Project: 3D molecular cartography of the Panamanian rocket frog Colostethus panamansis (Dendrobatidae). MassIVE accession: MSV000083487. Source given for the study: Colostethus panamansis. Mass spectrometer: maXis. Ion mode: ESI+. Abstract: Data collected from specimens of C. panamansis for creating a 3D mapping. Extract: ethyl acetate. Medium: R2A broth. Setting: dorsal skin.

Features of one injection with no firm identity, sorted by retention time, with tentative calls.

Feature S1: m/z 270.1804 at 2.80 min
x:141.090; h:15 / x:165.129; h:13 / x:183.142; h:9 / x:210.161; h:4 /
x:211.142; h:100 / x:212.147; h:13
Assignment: Tentative formulas, best first: C13H24N3O3+ (score 0.33, explains 68%).

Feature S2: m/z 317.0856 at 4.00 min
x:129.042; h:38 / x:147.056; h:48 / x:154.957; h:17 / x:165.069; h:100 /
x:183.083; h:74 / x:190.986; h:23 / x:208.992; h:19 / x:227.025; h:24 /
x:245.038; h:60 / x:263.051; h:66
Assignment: Losses from the precursor: 3 H2O to 263.051.

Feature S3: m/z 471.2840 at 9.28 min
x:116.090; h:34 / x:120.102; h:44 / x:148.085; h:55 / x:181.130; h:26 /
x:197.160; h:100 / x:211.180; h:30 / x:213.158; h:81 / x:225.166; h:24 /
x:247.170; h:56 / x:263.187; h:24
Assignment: Small ions: 120.102 C5H14NO2+.

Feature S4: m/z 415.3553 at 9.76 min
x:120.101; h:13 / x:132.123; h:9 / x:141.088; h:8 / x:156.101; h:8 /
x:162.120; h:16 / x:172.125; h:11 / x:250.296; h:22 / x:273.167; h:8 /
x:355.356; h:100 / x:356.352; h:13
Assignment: Small ions: 120.101 C5H14NO2+.

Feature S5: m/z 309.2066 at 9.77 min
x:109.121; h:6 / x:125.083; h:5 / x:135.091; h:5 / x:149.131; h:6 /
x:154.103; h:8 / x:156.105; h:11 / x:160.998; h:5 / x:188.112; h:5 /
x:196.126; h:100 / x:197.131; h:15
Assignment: Tentative formulas, best first: C18H29O4+ (score 0.19, explains 38%); C19H25N4+ (score 0.10, explains 50%).

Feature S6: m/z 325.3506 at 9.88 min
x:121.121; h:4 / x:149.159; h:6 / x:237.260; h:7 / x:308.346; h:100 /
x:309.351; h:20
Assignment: Tentative formulas, best first: C22H45O+ (score 0.26, explains 39%).

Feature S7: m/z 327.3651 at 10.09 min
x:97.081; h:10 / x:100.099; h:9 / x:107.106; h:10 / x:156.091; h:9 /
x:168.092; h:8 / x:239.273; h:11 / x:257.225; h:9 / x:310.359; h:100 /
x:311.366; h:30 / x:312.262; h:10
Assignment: Tentative formulas, best first: C22H47O+ (score 0.12, explains 33%).

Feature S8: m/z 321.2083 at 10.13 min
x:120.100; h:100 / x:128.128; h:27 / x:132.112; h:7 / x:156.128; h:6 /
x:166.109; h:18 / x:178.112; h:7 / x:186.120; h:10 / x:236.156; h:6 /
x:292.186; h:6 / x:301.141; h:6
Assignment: Small ions: 132.112 C5H14N3O+, 120.100 C5H14NO2+.

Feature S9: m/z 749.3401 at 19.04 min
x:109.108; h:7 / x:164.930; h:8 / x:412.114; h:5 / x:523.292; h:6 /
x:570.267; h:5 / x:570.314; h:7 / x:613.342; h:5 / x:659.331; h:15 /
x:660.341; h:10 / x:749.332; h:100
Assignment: Tentative formulas, best first: C40H53N4O6S2+ (score 0.17, explains 90%).
